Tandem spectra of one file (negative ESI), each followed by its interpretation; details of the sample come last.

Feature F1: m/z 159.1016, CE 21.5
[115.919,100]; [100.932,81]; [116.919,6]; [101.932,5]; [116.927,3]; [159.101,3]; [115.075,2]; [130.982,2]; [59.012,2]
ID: Likely inorganic or metal-containing ion. Estimated probability 0.80. The spectrum may be mixed. It comes off at 62 s.

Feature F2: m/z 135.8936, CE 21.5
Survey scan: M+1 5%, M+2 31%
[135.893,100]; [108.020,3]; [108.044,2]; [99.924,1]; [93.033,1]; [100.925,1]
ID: Likely inorganic or metal-containing ion. A better scan would help confirm this. Estimated probability 0.78. It comes off at 62 s.

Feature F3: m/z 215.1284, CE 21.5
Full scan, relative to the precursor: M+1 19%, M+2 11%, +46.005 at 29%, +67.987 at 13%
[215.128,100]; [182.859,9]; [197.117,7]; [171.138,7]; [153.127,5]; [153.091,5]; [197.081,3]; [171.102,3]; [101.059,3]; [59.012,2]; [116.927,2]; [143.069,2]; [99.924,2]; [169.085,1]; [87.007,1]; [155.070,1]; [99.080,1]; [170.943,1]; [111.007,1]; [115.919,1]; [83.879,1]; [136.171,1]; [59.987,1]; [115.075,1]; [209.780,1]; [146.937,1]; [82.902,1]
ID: Ion formula probably C11H19O4-. It comes off at 62 s.

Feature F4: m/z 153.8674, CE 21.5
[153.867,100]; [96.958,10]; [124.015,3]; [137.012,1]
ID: Likely inorganic or metal-containing ion. A better scan would help confirm this. Estimated probability 0.78. It comes off at 63 s.

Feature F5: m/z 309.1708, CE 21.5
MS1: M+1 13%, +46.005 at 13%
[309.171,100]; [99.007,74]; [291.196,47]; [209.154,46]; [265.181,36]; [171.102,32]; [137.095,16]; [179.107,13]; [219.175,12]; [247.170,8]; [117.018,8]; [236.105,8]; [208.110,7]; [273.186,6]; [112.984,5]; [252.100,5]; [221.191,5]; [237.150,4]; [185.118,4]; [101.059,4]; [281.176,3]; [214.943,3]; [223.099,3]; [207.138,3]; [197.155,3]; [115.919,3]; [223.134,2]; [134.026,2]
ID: C17H25O5-; most likely C17H26O5 as [M-H]-. No structure assigned. Estimated probability 0.88. It comes off at 65 s.
Peaks:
- m/z 309.171 C17H25O5- precursor
- m/z 281.176 C16H25O4- (loss of CO)
- m/z 265.181 C16H25O3- (loss of CO2)
- m/z 247.170 C16H23O2- (loss of CH2O3)
- m/z 237.150 C14H21O3- (loss of C3H4O2)
- m/z 236.105 C13H16O4-•
- m/z 221.191 C15H25O- (loss of C2O4)
- m/z 219.175 C15H23O- (loss of C2H2O4)
- m/z 209.154 C13H21O2-
- m/z 207.138 C13H19O2-
- m/z 197.155 C12H21O2-
- m/z 185.118 C10H17O3-
- m/z 179.107 C11H15O2-
- m/z 171.102 C9H15O3-

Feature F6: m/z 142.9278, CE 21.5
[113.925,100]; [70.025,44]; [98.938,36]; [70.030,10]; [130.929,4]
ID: Likely inorganic or metal-containing ion. A better scan would help confirm this. Estimated probability 0.78. It comes off at 65 s.

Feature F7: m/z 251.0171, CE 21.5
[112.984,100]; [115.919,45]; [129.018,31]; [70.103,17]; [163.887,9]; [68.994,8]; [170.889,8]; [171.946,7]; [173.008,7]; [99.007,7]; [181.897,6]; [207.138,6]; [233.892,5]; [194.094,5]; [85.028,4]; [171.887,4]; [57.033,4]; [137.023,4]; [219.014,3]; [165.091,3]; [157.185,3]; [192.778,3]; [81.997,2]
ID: Ion formula probably C9H6F3O5-. This ion alone may not settle the call. The spectrum may be mixed. It comes off at 65 s.

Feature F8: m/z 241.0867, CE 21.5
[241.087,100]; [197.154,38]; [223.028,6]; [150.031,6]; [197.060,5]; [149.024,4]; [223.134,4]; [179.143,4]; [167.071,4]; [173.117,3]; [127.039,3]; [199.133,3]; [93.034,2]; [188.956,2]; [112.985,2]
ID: The ion is C15H13O3-. Possibly formed in the source. The spectrum may be mixed. It comes off at 66 s.

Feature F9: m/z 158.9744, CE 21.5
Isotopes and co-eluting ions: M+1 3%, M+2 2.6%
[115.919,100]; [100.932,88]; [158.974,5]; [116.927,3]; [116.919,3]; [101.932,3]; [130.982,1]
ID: Likely inorganic or metal-containing ion. Estimated probability 0.80. It comes off at 66 s.

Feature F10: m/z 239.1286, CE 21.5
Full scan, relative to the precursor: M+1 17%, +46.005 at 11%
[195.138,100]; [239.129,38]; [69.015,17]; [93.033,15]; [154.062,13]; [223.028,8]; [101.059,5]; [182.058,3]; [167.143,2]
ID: C13H19O4-; most likely C13H20O4 as [M-H]-. No structure assigned. A better scan would help confirm this. Estimated probability 0.81. It comes off at 68 s.
Peaks:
- m/z 239.129 C13H19O4- precursor
- m/z 195.138 C12H19O2- (loss of CO2)

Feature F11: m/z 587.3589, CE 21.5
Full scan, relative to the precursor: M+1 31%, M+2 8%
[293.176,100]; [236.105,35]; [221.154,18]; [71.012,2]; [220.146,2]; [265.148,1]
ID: Ion formula probably C34H51O8-. Estimated probability 0.77. It comes off at 68 s.
Peaks:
- m/z 293.176 C17H25O4-
- m/z 236.105 C13H16O4-•
- m/z 221.154 C14H21O2-

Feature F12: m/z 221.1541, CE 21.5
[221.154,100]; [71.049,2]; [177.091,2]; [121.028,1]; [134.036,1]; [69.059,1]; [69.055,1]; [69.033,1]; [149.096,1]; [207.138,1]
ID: Ion formula probably C14H21O2-. A better scan would help confirm this. The spectrum may be mixed. It comes off at 68 s.

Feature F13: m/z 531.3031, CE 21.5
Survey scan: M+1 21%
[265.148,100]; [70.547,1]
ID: The ion is C24H51O8S2-. This ion alone may not settle the call. Estimated probability 0.98. It comes off at 68 s.
Peaks:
- m/z 265.148 C12H25O4S-

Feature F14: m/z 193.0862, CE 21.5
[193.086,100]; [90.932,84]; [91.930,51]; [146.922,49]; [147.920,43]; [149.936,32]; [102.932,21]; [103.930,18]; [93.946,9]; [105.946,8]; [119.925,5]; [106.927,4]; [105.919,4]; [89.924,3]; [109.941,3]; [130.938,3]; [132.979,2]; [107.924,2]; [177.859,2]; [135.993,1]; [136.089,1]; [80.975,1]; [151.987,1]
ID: Likely inorganic or metal-containing ion. Estimated probability 0.80. The spectrum may be mixed. It comes off at 68 s.

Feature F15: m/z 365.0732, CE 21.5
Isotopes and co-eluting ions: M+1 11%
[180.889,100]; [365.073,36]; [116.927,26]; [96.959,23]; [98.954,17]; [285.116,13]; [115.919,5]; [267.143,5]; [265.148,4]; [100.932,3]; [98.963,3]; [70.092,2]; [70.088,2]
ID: Likely inorganic or metal-containing ion. Estimated probability 0.80. It comes off at 69 s.

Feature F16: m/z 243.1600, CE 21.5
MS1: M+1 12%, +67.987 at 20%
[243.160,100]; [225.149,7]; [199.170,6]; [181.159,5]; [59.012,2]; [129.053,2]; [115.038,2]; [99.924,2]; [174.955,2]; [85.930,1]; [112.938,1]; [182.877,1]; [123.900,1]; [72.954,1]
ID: C13H23O4-; most likely C13H24O4 as [M-H]-. No structure assigned. Likely class: Fatty Acyls. A better scan would help confirm this. Estimated probability 0.76. It comes off at 69 s.
Peaks:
- m/z 243.160 C13H23O4- precursor
- m/z 225.149 C13H21O3- (loss of H2O)
- m/z 199.170 C12H23O2- (loss of CO2)
- m/z 181.159 C12H21O- (loss of CH2O3)

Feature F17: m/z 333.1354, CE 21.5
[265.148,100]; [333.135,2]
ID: Likely Dodecyl sulfate, CCCCCCCCCCCCOS(=O)(=O)O or a close isomer (C12H26O4S, [M-H+HCOONa]-). Likely class: Organic sulfuric acids and derivatives. This ion alone may not settle the call. Estimated probability 0.85. It comes off at 69 s.
Peaks:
- m/z 333.135 C13H26NaO6S- precursor
- m/z 265.148 C12H25O4S- (loss of CHNaO2)

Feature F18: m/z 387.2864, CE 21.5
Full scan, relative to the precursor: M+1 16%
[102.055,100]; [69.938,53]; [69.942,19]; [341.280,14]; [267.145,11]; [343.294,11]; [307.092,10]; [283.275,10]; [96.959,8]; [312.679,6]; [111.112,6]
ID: Ion formula probably C20H39N2O5-. It comes off at 70 s.

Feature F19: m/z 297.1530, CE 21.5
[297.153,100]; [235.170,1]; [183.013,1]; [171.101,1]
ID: C16H25O3S-; most likely C16H26O3S as [M-H]-. No structure assigned. A better scan would help confirm this. Estimated probability 0.88. It comes off at 70 s.
Ranked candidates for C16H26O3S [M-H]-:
- 9% 4-decylbenzenesulfonic acid, CCCCCCCCCCc1ccc(S(=O)(=O)O)cc1
- 8% 2-decylbenzenesulfonic acid, CCCCCCCCCCc1ccccc1S(=O)(=O)O
- 83% other
Peaks:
- m/z 297.153 C16H25O3S- precursor
- m/z 235.170 C15H23O2- (loss of CH2OS)
- m/z 183.013 C8H7O3S-

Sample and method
Species: Solanum lycopersicum
MS platform: Thermo Q Exactive Plus Orbitrap
Extract: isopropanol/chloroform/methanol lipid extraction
Method: C30 reversed phase, negative mode
Treatment: control (no waterlogging)
Strain: Moneymaker
Material: roots
Run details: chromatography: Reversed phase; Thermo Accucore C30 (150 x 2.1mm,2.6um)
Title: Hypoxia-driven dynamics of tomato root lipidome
